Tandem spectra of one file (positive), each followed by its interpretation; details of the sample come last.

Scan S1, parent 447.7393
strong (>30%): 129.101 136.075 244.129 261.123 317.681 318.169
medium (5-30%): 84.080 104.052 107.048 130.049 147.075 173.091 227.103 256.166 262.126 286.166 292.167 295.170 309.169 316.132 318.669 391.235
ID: By mass alone: 84.080 C5H10N+. Eluted at 1.6 min.

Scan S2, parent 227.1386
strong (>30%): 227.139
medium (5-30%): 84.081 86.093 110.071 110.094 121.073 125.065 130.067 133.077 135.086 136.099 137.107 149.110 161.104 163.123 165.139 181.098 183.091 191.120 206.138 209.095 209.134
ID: Best ion formula, uncertain: C11H19N2O3+. May be an in-source fragment. Eluted at 1.3 min.

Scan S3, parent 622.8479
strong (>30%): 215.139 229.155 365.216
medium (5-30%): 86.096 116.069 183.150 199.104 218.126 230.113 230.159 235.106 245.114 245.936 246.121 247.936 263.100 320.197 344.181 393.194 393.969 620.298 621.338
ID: By mass alone: 116.069 C5H10NO2+, 86.096 C5H12N+. Possible markers: 86.096 (leucine or isoleucine immonium). Eluted at 3.1 min.

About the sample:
Organism: Klebsiella pneumoniae
Mass spectrometer: maXis 4G
Sample: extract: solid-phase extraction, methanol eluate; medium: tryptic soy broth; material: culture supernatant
Study: AMG Bloom Attack
Accession: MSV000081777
